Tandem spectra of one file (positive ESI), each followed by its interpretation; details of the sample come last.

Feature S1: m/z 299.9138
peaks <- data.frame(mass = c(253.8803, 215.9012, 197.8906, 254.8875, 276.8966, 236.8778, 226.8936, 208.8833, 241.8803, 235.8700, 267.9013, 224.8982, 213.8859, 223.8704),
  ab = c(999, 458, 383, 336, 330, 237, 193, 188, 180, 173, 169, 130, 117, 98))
Likely inorganic or metal-containing ion. RT = 667 s

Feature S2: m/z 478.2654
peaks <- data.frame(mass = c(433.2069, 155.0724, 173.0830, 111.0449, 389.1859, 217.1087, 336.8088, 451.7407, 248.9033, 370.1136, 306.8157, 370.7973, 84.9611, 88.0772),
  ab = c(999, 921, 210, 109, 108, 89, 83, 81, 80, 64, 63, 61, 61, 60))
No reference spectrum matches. Formula candidates: C22H40NO10+ 0.20. Precursor loses C2H7N to 433.2069. Small ions: 111.0449 C6H7O2+. RT = 667 s

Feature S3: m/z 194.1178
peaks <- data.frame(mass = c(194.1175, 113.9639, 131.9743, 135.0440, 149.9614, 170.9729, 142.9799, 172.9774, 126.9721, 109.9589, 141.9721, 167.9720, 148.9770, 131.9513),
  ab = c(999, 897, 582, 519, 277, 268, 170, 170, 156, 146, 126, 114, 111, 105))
Best ion formula, uncertain: C11H16NO2+. Some main peaks are unassigned, so the spectrum may be mixed. RT = 667 s

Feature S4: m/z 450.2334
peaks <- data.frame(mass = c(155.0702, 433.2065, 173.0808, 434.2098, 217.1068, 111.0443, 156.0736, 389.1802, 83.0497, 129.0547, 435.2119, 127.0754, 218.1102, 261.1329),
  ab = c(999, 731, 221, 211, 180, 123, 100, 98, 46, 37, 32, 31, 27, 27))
Likely 1,4,7,14,17,20-hexaoxacyclohexacosane-8,13,21,26-tetrone, O=C1CCCCC(=O)OCCOCCOC(=O)CCCCC(=O)OCCOCCO1 (C20H32O10, [M+NH4]+). Likely class: Carboxylic acids and derivatives. RT = 668 s.
Chance of each structure for C20H32O10 [M+NH4]+: 1,4,7,14,17,20-hexaoxacyclohexacosane-8,13,21,26-tetrone, O=C1CCCCC(=O)OCCOCCOC(=O)CCCCC(=O)OCCOCCO1, p=74% | something else, p=26%
Peak formulas, by exact mass: 433.2065 C20H33O10+ loss of NH3 | 389.1802 C18H29O9+ loss of C2H7NO | 217.1068 C10H17O5+ | 173.0808 C8H13O4+ | 111.0443 C6H7O2+ | 83.0497 C5H7O+

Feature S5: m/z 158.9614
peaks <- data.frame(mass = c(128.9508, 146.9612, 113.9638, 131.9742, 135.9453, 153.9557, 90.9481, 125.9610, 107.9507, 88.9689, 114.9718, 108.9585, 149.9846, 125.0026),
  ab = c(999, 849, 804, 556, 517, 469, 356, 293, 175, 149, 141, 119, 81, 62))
Likely inorganic or metal-containing ion. RT = 668 s

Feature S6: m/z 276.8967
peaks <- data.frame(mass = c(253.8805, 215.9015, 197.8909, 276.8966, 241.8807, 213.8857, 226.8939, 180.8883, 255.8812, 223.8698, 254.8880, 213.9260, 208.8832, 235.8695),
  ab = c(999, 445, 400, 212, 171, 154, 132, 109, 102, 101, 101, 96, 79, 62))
Likely inorganic or metal-containing ion. RT = 668 s

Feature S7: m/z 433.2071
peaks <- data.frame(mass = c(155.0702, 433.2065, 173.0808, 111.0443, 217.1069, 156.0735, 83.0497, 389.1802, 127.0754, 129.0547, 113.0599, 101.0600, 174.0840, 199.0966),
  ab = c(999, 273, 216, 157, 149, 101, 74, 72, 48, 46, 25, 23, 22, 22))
Tentatively 1,4,7,14,17,20-hexaoxacyclohexacosane-8,13,21,26-tetrone, O=C1CCCCC(=O)OCCOCCOC(=O)CCCCC(=O)OCCOCCO1 (C20H32O10, [M+H]+). Likely class: Carboxylic acids and derivatives. RT = 669 s.
Chance of each structure for C20H32O10 [M+H]+: 1,4,7,14,17,20-hexaoxacyclohexacosane-8,13,21,26-tetrone, O=C1CCCCC(=O)OCCOCCOC(=O)CCCCC(=O)OCCOCCO1, p=67% | something else, p=33%
Peak formulas, by exact mass: 433.2065 precursor | 389.1802 C18H29O9+ loss of C2H4O | 217.1069 C10H17O5+ | 173.0808 C8H13O4+ | 129.0547 C6H9O3+ | 127.0754 C7H11O2+ | 111.0443 C6H7O2+ | 83.0497 C5H7O+

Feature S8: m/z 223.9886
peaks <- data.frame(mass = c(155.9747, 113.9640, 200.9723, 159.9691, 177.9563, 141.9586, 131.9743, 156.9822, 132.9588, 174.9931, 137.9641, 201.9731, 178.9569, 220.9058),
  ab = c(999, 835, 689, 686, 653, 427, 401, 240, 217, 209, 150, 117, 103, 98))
Likely inorganic or metal-containing ion. RT = 669 s

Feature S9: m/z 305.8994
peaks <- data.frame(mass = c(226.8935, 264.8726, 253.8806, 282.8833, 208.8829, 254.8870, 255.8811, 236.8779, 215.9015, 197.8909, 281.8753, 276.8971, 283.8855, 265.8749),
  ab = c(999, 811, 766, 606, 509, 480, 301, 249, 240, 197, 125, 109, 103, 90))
Likely inorganic or metal-containing ion. RT = 669 s

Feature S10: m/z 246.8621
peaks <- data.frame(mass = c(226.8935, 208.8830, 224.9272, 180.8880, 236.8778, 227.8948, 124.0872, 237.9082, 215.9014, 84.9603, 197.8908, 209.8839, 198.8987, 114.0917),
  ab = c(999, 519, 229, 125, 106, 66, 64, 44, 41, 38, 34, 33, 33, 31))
Likely inorganic or metal-containing ion. RT = 669 s

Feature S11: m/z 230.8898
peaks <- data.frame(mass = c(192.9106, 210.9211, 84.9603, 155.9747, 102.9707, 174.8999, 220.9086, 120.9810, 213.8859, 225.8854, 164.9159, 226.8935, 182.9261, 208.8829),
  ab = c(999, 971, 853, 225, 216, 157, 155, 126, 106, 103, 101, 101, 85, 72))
Likely inorganic or metal-containing ion. RT = 669 s

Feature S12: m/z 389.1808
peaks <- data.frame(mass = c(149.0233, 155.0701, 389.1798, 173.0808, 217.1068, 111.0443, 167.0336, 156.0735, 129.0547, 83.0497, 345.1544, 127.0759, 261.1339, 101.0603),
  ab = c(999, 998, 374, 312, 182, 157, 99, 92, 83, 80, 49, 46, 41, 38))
Tentatively 1,4,7,14,17-pentaoxacyclotricosane-8,13,18,23-tetrone, O=C1CCCCC(=O)OCCOC(=O)CCCCC(=O)OCCOCCO1 (C18H28O9, [M+H]+). RT = 670 s.
Chance of each structure for C18H28O9 [M+H]+: 1,4,7,14,17-pentaoxacyclotricosane-8,13,18,23-tetrone, O=C1CCCCC(=O)OCCOC(=O)CCCCC(=O)OCCOCCO1, p=65% | something else, p=35%
Peak formulas, by exact mass: 389.1798 precursor | 345.1544 C16H25O8+ loss of C2H4O | 261.1339 C12H21O6+ | 217.1068 C10H17O5+ | 173.0808 C8H13O4+ | 167.0336 C8H7O4+ | 149.0233 C8H5O3+ | 129.0547 C6H9O3+ | 127.0759 C7H11O2+ | 111.0443 C6H7O2+ | 83.0497 C5H7O+

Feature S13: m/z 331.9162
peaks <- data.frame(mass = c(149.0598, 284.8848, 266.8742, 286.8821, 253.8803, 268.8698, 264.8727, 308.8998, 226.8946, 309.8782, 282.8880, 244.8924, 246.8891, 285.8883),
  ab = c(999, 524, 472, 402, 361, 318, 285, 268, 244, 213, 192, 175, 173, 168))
Reads as iron adduct ion (Fe2C7H10NO7+). RT = 670 s

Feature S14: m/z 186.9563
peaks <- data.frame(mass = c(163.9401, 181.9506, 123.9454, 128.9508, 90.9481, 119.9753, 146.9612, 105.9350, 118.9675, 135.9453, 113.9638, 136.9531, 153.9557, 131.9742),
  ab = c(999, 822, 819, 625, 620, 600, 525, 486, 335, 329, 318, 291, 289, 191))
Likely inorganic or metal-containing ion. RT = 670 s

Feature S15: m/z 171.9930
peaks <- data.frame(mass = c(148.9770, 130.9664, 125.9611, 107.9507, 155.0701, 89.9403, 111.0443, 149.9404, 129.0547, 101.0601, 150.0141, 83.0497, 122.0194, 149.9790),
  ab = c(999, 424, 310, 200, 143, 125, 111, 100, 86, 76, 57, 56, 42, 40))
Likely inorganic or metal-containing ion. RT = 671 s

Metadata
Organism or sample type: Homo sapiens
MS platform: Q Exactive
Preparation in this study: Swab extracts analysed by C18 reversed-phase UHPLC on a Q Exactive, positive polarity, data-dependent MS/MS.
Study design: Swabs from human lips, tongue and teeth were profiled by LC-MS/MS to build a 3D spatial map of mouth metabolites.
Method: C18 RP-UHPLC, Q Exactive, positive mode
Material: mouth swab
Study: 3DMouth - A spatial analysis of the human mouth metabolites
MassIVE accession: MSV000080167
